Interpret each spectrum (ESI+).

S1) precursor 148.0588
strong (>30%): 68.996 [C3HO2+ (C2H9NO2 lost)] 84.043 [C4H6NO+ (CH2O2 + H2O lost)]
medium (5-30%): 87.006 [C3H3O3+ (C2H7NO lost)] 91.052 102.056
weak (<5%): 71.001 85.028 [C4H5O2+ (CH5NO2 lost)] 85.046 130.047 [C5H8NO3+ (H2O lost)]
Call: [M+H]+ of C5H9NO4; best candidate, uncertain: 2-(1-aminoethyl)propanedioic acid, CC(N)C(C(=O)O)C(=O)O. Confidence 0.59. It comes off at 0.3 min.
Possible structures for C5H9NO4 [M+H]+ (probability): 59% 2-(1-aminoethyl)propanedioic acid, CC(N)C(C(=O)O)C(=O)O; 5% glutamic acid, NC(CCC(=O)O)C(=O)O; 4% 2-(methylaminomethyl)propanedioic acid, CNCC(C(=O)O)C(=O)O; 3% 3-(2-aminoethoxy)-3-oxopropanoic acid, NCCOC(=O)CC(=O)O; 29% none of these

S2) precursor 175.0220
strong (>30%): 68.996 [C3HO2+] 111.006 [C5H3O3+ (CH2O2 + H2O lost)]
medium (5-30%): 70.001 84.043 85.027 [C4H5O2+ (C2H2O4 lost)] 87.006 [C3H3O3+ (C3H4O3 lost)] 138.999 159.067 160.074
weak (<5%): 70.064 96.996 105.067 112.009 114.088 115.002 115.051 117.054 126.970 132.082 142.065
Call: The ion is C6H7O6+. This scan alone may not settle the call. Confidence 0.96. It comes off at 0.3 min.
Possible structures (probability): 30% Citric acid, O=C(O)CC(O)(CC(=O)O)C(=O)O as [M+H-H2O]+; 19% 3,4-dihydroxyhexa-2,4-dienedioic acid, O=C(O)C=C(O)C(O)=CC(=O)O as [M+H]+; 8% Aconitic acid, O=C(O)C=C(CC(=O)O)C(=O)O as [M+H]+; 3% 2,4-dioxohexanedioic acid, O=C(O)CC(=O)CC(=O)C(=O)O as [M+H]+ (in silico); 40% none of these

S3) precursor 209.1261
strong (>30%): 121.026 [C7H5O2+ (C4H12N2 lost)]
medium (5-30%): 68.996 [C3HO2+] 101.023 111.005 139.001 143.034
weak (<5%): 105.066 [C3H9N2O2+] 129.013
Call: Tentative composition C11H17N2O2+. This scan alone may not settle the call. Confidence 0.54. It comes off at 0.4 min.

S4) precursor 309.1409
strong (>30%): 163.038 [C9H7O3+]
medium (5-30%): 84.080 [C5H10N+] 135.043 [C8H7O2+] 145.027 [C9H5O2+] 164.039 251.122 [C14H19O4+ (CH2N2O lost)] 253.137
weak (<5%): 117.032 [C8H5O+] 130.087 163.069 [C5H11N2O4+] 307.178
Call: [M+H]+ of C15H20N2O5; best candidate, uncertain: Caffeoyl lysine, NC(CCCCNC(=O)C=Cc1ccc(O)c(O)c1)C(=O)O. Confidence 0.53. It comes off at 1.0 min.
Possible structures for C15H20N2O5 [M+H]+ (probability): 53% Caffeoyl lysine, NC(CCCCNC(=O)C=Cc1ccc(O)c(O)c1)C(=O)O; 8% NCCCCC(NC(=O)C=Cc1ccc(O)c(O)c1)C(=O)O (in silico); 39% none of these

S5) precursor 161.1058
strong (>30%): 143.071 144.079 [C10H10N+ (NH3 lost)]
medium (5-30%): 115.053 [C9H7+ (CH6N2 lost)] 117.067 [C9H9+ (CH4N2 lost)] 128.050 145.082 155.058
weak (<5%): 89.038 90.049 91.054 [C7H7+ (C3H6N2 lost)] 103.052 104.047 116.057 118.069 127.052 129.062 132.081 142.065 156.058
Call: The ion is C10H13N2+. Class: Indoles and derivatives. This scan alone may not settle the call. Confidence 0.95. It comes off at 1.2 min.

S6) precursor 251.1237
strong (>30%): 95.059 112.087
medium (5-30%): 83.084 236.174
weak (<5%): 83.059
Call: Ranked ion formulas (unconfirmed): C9H19N2O6+ 0.18. Small ions: 83.084 C6H11+. It comes off at 1.3 min.

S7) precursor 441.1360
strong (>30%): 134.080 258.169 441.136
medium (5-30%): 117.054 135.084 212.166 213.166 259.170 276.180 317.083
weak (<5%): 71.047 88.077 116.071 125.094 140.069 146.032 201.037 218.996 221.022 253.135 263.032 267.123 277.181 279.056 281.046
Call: Tentative composition C18H26NaO11+. This scan alone may not settle the call. It comes off at 3.0 min.

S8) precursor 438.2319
strong (>30%): 134.079 [C5H12NO3+] 258.168 [C13H24NO4+] 276.178 [C13H26NO5+]
medium (5-30%): 70.064 [C4H8N+] 125.096 [C8H13O+] 212.162 [C12H22NO2+] 277.181
weak (<5%): 83.084 85.026 88.075 97.100 107.084 116.068 117.054 [C5H9O3+] 132.064 135.081 136.084 145.048 160.056 213.165 230.174 237.008 238.143 251.121 256.153 259.174 278.182
Call: Tentative composition C19H36NO10+. Class: Fatty Acyls. Confidence 0.82. It comes off at 3.0 min.

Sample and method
Source given for the study: food metagenome
Mass spectrometer: maXis
Sample metadata: method: C18 RP-UHPLC, Bruker maXis Impact Q-TOF, positive mode LC-MS/MS; extract: ethanol; material: food and beverage
Study: Global Foodomics dataset 3500
